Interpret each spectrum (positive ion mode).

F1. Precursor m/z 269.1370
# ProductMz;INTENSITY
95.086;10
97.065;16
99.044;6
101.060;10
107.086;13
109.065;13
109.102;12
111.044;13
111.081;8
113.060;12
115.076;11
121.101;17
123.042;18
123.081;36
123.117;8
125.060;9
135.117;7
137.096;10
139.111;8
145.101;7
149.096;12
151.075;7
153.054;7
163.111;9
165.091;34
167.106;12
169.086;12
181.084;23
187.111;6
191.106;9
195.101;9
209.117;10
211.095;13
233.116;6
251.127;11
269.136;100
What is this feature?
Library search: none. Ranked ion formulas (unconfirmed): C12H22NaO5+ 0.17. Losses from the precursor: H2O to 251.127, 2 H2O to 233.116, C2H4O2 to 209.117. By mass alone: 169.086 C9H13O3+, 165.091 C10H13O2+, 163.111 C11H15O+, 149.096 C10H13O+, 145.101 C11H13+, 135.117 C10H15+, 125.060 C7H9O2+, 123.117 C9H15+, 115.076 C6H11O2+, 113.060 C6H9O2+, 111.081 C7H11O+, 111.044 C6H7O2+, 109.102 C8H13+, 109.065 C7H9O+, 107.086 C8H11+, 101.060 C5H9O2+, 99.044 C5H7O2+, 97.065 C6H9O+, 95.086 C7H11+. It comes off at 14.0 min.

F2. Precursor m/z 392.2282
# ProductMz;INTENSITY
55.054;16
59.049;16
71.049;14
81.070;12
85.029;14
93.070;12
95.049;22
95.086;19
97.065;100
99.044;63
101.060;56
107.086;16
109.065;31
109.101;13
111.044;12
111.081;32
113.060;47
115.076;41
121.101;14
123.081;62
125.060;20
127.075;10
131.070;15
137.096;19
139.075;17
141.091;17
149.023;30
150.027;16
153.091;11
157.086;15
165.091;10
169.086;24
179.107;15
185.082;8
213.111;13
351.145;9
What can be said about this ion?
Tentative composition C18H34NO8+. Confidence 0.55. It comes off at 14.1 min.
Assigned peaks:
  m/z 213.111 C11H17O4+
  m/z 179.107 C11H15O2+
  m/z 169.086 C9H13O3+
  m/z 165.091 C10H13O2+
  m/z 157.086 C8H13O3+
  m/z 153.091 C9H13O2+
  m/z 149.023 C8H5O3+
  m/z 141.091 C8H13O2+
  m/z 139.075 C8H11O2+
  m/z 131.070 C6H11O3+
  m/z 127.075 C7H11O2+
  m/z 125.060 C7H9O2+
  m/z 115.076 C6H11O2+
  m/z 113.060 C6H9O2+
  m/z 111.081 C7H11O+
  m/z 111.044 C6H7O2+
  m/z 109.101 C8H13+
  m/z 109.065 C7H9O+
  m/z 107.086 C8H11+
  m/z 101.060 C5H9O2+
  m/z 99.044 C5H7O2+
  m/z 97.065 C6H9O+
  m/z 95.086 C7H11+
  m/z 95.049 C6H7O+
  m/z 93.070 C7H9+
  m/z 85.029 C4H5O2+
  m/z 81.070 C6H9+
  m/z 71.049 C4H7O+
  m/z 59.049 C3H7O+
  m/z 55.054 C4H7+

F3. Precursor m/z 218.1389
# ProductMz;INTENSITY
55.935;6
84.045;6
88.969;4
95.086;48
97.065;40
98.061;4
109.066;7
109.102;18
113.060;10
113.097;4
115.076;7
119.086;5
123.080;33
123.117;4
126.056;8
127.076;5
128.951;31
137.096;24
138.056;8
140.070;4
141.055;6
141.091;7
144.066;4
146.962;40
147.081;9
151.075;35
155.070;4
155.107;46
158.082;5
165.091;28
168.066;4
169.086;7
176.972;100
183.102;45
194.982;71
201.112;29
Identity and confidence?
Ion C10H20NO4+, likely [M+NH4]+ of C10H16O4; structure open. Confidence 0.96. It comes off at 14.6 min.
Assigned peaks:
  m/z 201.112 C10H17O4+ (NH3 lost)
  m/z 183.102 C10H15O3+ (H2O + NH3 lost)
  m/z 169.086 C9H13O3+ (CH7NO lost)
  m/z 165.091 C10H13O2+ (2 H2O + NH3 lost)
  m/z 158.082 C7H12NO3+ (C3H8O lost)
  m/z 155.107 C9H15O2+ (CH5NO2 lost)
  m/z 155.070 C8H11O3+ (C2H9NO lost)
  m/z 151.075 C9H11O2+ (CH9NO2 lost)
  m/z 147.081 C10H11O+ (H9NO3 lost)
  m/z 141.091 C8H13O2+ (C2H7NO2 lost)
  m/z 141.055 C7H9O3+ (C3H11NO lost)
  m/z 127.076 C7H11O2+ (C3H9NO2 lost)
  m/z 123.117 C9H15+ (CH5NO4 lost)
  m/z 119.086 C9H11+ (CH9NO4 lost)
  m/z 115.076 C6H11O2+
  m/z 113.060 C6H9O2+
  m/z 109.102 C8H13+
  m/z 109.066 C7H9O+
  m/z 97.065 C6H9O+
  m/z 95.086 C7H11+

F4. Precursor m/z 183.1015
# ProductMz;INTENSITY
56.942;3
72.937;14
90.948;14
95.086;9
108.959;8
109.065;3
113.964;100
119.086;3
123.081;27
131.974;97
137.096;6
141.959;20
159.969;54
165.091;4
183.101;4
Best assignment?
Tentative composition C10H15O3+. May be an in-source fragment. Much of the strong signal is not assigned to this ion. It comes off at 14.7 min.

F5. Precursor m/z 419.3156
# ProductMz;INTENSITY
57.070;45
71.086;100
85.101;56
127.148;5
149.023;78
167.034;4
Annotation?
Ion C26H43O4+, likely [M+H]+ of C26H42O4; structure open. Likely class: Benzene and substituted derivatives. Confidence 0.97. It comes off at 15.2 min.
Structure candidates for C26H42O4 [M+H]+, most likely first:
  Diisononyl phthalate, CC(C)CCCCCCOC(=O)c1ccccc1C(=O)OCCCCCCC(C)C: 0.30
  Bis(3,5,5-trimethylhexyl) phthalate, CC(CCOC(=O)c1ccccc1C(=O)OCCC(C)CC(C)(C)C)CC(C)(C)C: 0.05
  bis(2,4-dimethylheptyl) benzene-1,2-dicarboxylate, CCCC(C)CC(C)COC(=O)c1ccccc1C(=O)OCC(C)CC(C)CCC: 0.03
  not listed: 0.62
Assigned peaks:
  m/z 149.023 C8H5O3+
  m/z 127.148 C9H19+
  m/z 85.101 C6H13+
  m/z 71.086 C5H11+
  m/z 57.070 C4H9+

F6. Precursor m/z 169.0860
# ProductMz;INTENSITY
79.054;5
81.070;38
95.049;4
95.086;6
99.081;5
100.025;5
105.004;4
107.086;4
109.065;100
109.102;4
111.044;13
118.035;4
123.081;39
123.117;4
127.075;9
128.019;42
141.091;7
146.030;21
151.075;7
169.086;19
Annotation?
Ion C9H13O3+, likely [M+H]+ of C9H12O3; structure open. Confidence 0.80. It comes off at 15.6 min.
Structure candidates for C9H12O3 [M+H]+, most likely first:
  3-methyl-2-(3-oxobutyl)-2H-furan-5-one, CC(=O)CCC1OC(=O)C=C1C: 0.13
  3,5-dimethyl-5-(2-oxopropyl)furan-2-one, CC(=O)CC1(C)C=C(C)C(=O)O1: 0.13
  CC(=O)CCC1=C(C)COC1=O (in silico): 0.05
  not listed: 0.69
Assigned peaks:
  m/z 169.086 precursor
  m/z 151.075 C9H11O2+ (H2O lost)
  m/z 141.091 C8H13O2+ (CO lost)
  m/z 127.075 C7H11O2+ (C2H2O lost)
  m/z 111.044 C6H7O2+ (C3H6O lost)
  m/z 109.065 C7H9O+ (C2H4O2 lost)
  m/z 99.081 C6H11O+ (C3H2O2 lost)
  m/z 95.086 C7H11+ (C2H2O3 lost)
  m/z 81.070 C6H9+ (C3H4O3 lost)
  m/z 79.054 C6H7+ (C3H6O3 lost)

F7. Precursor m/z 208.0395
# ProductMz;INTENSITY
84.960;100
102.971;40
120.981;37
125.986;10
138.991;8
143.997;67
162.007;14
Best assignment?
Probably not a sample metabolite as such: calcium adduct ion, CaC7H10N3O2+. Confidence 0.80. It comes off at 15.8 min.

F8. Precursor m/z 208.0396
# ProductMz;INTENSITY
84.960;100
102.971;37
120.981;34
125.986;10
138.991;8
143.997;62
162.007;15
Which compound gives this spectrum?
Probably not a sample metabolite as such: calcium adduct ion, CaC7H10N3O2+. Confidence 0.80. It comes off at 17.0 min.

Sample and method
Listed for the study as a whole: environmental samples, Synechococcus
MS platform: Q Exactive
Method: positive mode, Q Exactive, MS2 DDA
Material: marine DOM extract with 15 ug/mL algae extract added
Title: DOM LCMS Interlab Ring Trial - Lab 2
